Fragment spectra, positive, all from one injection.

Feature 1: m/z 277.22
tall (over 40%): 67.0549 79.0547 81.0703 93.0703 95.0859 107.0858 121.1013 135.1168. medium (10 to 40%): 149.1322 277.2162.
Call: By mass alone: 67.0549 C5H7+. Retention time: 7.2 min.

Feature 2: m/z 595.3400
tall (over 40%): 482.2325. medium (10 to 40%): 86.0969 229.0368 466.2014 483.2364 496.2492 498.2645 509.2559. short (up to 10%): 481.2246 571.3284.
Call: By mass alone: 86.0969 C5H12N+. Possible markers: 86.0969 (leucine or isoleucine immonium). Retention time: 7.2 min.

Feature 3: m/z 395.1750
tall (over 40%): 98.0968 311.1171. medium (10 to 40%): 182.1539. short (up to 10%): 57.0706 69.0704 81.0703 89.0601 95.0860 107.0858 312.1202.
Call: By mass alone: 98.0968 C6H12N+, 95.0860 C7H11+, 81.0703 C6H9+. Retention time: 7.2 min.

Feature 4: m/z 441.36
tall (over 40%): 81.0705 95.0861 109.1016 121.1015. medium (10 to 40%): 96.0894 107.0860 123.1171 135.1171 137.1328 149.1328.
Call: By mass alone: 149.1328 C11H17+, 137.1328 C10H17+, 123.1171 C9H15+, 109.1016 C8H13+, 107.0860 C8H11+, 95.0861 C7H11+, 81.0705 C6H9+. Retention time: 7.2 min.

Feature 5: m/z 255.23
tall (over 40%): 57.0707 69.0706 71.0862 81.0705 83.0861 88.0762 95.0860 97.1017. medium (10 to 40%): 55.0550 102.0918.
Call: By mass alone: 55.0550 C4H7+. Retention time: 7.2 min.

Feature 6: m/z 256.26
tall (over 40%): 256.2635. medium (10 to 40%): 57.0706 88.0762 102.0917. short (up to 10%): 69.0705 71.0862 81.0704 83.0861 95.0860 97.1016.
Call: No confident match or formula. Retention time: 7.2 min.

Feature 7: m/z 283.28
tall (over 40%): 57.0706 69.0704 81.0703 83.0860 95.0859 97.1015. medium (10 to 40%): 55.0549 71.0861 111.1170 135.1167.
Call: By mass alone: 83.0860 C6H11+, 81.0703 C6H9+, 71.0861 C5H11+, 69.0704 C5H9+, 57.0706 C4H9+, 55.0549 C4H7+. Retention time: 7.3 min.

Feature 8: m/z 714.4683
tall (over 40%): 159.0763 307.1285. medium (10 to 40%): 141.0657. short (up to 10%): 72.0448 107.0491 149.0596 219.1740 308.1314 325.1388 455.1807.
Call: By mass alone: 159.0763 C6H11N2O3+, 141.0657 C6H9N2O2+. Retention time: 7.3 min.

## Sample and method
Source: Euphorbiaceae
Acquired on: Q-Exactive Plus
Study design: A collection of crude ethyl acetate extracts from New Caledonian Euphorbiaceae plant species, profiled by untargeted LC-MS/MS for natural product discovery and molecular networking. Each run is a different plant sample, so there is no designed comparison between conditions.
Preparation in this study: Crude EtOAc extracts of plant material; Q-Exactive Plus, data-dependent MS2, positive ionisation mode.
Setting: New Caledonia
Extract: ethyl acetate
Method: Q-Exactive Plus, ddMS2, positive mode
Material: plant crude extract
Study: New Caledonian Euphorbiaceae part1
